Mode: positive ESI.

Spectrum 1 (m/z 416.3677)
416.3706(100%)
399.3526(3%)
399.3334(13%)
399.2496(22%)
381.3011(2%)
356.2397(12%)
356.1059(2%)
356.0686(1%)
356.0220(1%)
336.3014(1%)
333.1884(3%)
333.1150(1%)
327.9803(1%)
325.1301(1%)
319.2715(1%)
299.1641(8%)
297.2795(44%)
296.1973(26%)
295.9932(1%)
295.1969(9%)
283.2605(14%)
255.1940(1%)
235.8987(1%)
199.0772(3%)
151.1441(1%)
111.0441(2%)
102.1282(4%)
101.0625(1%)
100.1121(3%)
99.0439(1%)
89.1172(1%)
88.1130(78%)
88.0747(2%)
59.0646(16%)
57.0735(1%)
Low-mass fragments fit 102.1282 C6H16N+, 88.1130 C5H14N+. No confident formula. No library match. Eluted at 132 s.

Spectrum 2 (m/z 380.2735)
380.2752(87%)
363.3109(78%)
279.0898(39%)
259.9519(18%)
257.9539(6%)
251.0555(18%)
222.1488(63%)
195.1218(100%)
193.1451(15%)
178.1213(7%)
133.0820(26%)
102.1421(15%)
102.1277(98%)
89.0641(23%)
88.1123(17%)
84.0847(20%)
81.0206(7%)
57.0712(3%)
Low-mass fragments fit 102.1277 C6H16N+, 88.1123 C5H14N+. No confident formula. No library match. Eluted at 147 s.

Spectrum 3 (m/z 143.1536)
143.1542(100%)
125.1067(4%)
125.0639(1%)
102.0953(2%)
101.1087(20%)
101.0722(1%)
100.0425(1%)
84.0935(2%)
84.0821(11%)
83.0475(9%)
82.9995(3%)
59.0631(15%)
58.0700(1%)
Likely formula C8H18N2 ([M+H]+, ion C8H19N2+). Eluted at 203 s.

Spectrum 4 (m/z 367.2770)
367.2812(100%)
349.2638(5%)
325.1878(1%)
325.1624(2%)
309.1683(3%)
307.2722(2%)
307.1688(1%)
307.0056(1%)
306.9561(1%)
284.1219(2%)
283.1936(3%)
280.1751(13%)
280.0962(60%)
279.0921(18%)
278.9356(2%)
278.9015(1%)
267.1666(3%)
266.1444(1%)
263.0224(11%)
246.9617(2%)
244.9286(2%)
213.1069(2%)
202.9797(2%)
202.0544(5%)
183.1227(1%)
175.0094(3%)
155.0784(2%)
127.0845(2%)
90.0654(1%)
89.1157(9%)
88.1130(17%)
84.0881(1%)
Tentative composition C20H40NaO4+. This ion alone may not settle the call. Eluted at 205 s.

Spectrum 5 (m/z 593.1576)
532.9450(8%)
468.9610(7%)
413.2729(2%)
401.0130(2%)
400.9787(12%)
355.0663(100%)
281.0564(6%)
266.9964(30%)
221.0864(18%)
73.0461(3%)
Reads as siloxane background ion. Estimated probability 0.95. Eluted at 234 s.

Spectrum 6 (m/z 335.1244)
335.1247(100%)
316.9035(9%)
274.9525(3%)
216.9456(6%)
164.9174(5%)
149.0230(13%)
Composition C19H20NaO4+; not identified further. This ion alone may not settle the call. Eluted at 264 s.

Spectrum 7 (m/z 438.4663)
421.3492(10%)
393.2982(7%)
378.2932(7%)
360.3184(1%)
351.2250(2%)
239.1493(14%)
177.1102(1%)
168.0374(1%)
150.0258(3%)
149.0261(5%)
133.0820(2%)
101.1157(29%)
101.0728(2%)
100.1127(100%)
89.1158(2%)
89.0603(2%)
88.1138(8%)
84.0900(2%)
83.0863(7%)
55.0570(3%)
Low-mass fragments fit 100.1127 C6H14N+, 88.1138 C5H14N+, 83.0863 C6H11+. Tentative formulas, best first: C29H60NO+ (score 0.30, explains 35%). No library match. Eluted at 270 s.

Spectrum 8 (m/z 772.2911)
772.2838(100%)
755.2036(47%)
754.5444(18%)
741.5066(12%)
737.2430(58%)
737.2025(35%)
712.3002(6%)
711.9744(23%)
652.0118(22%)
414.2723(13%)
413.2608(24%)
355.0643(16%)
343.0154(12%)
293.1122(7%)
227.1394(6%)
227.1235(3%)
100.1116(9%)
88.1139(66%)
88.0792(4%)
Low-mass fragments fit 100.1116 C6H14N+, 88.1139 C5H14N+. No confident formula. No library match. Eluted at 289 s.

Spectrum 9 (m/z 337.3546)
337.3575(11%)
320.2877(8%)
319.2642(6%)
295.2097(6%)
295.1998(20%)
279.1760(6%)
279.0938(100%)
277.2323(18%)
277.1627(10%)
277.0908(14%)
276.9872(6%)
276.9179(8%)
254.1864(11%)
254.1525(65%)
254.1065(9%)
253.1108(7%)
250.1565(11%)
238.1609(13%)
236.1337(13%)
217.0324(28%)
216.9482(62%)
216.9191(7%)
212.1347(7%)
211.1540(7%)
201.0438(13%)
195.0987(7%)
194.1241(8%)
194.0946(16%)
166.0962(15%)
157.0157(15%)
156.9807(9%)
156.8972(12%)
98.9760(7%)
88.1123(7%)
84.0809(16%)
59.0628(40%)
Low-mass fragments fit 88.1123 C5H14N+, 84.0809 C5H10N+. Commonly read as 84.0809 (lysine or pipecolate immonium), though other structures fit. No confident formula. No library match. Eluted at 338 s.

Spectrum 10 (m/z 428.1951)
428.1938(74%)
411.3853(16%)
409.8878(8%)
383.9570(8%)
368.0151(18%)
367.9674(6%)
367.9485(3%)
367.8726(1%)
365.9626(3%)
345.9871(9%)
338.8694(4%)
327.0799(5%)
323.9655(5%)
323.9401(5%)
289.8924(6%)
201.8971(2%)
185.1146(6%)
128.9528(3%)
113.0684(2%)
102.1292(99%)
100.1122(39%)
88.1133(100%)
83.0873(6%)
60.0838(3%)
Low-mass fragments fit 102.1292 C6H16N+, 100.1122 C6H14N+, 88.1133 C5H14N+, 83.0873 C6H11+. Tentative formulas, best first: C24H31NO4P+ (score 0.16, explains 45%); C26H26N3O3+ (score 0.10, explains 49%). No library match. Eluted at 393 s.

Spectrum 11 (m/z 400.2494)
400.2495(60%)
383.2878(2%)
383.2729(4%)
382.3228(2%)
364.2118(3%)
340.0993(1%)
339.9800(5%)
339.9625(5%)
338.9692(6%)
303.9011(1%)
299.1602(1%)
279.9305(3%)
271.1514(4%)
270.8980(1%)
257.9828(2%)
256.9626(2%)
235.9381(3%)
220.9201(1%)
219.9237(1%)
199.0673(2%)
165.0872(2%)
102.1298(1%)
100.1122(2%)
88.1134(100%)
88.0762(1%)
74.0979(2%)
Low-mass fragments fit 88.1134 C5H14N+. Tentative formulas, best first: C21H38NO4S+ (score 0.29, explains 42%); C24H34NO4+ (score 0.14, explains 39%). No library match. Eluted at 396 s.

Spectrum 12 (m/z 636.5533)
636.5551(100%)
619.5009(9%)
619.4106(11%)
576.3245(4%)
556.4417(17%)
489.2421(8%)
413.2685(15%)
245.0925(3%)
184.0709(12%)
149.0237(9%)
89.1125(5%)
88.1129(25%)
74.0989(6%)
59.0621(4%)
Low-mass fragments fit 88.1129 C5H14N+, 59.0621 C2H7N2+. No confident formula. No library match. Eluted at 400 s.

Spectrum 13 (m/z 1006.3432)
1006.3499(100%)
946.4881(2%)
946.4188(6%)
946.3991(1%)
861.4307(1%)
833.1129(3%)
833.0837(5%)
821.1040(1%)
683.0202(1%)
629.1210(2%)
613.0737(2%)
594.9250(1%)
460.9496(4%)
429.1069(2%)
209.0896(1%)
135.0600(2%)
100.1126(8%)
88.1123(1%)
Low-mass fragments fit 100.1126 C6H14N+, 88.1123 C5H14N+. No confident formula. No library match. Eluted at 407 s.

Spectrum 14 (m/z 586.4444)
586.4422(100%) <precursor>
530.3671(18%)
474.3162(19%) <C28H45NO3P+>
418.2603(2%)
418.2477(2%) <C24H37NO3P+>
418.2283(1%)
413.2650(2%)
413.2517(1%)
362.1882(4%) <C20H29NO3P+>
306.1260(2%)
226.9996(1%)
133.0870(1%)
88.1128(1%)
Likely formula C36H60NO3P ([M+H]+, ion C36H61NO3P+). Likely class: Benzene and substituted derivatives. Estimated probability 0.79. Eluted at 408 s.
Candidates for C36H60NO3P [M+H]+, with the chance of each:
  CCCCN(CCCC)P(=O)(Oc1ccc(C(C)(C)C)cc1C(C)(C)C)Oc1ccc(C(C)(C)C)cc1C(C)(C)C (in silico), p=0.11
  CC(C)(C)c1cc(C(C)(C)C)c(OP(N)(=O)Oc2c(C(C)(C)C)cc(C(C)(C)C)cc2C(C)(C)C)c(C(C)(C)C)c1 (in silico), p=0.03
  other, p=0.86

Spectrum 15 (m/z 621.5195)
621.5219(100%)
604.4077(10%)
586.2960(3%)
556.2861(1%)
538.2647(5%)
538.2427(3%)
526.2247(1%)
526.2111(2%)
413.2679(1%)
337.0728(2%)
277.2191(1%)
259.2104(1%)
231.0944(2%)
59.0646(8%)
Tentative composition C37H69N2O5+. This ion alone may not settle the call. Eluted at 408 s.

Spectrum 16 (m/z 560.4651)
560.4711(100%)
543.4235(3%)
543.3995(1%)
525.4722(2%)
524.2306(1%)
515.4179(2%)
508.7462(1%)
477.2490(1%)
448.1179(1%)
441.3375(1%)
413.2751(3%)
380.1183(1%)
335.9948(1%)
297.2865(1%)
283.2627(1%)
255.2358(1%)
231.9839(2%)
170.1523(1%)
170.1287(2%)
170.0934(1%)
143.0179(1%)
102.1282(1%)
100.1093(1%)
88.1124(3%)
Low-mass fragments fit 102.1282 C6H16N+, 88.1124 C5H14N+. No confident formula. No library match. Eluted at 447 s.

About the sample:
Organism: Rattus norvegicus
Study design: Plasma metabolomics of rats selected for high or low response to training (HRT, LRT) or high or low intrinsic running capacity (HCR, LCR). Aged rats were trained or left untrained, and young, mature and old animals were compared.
Method: RP LC-QTOF
Material: lipid standards
Study: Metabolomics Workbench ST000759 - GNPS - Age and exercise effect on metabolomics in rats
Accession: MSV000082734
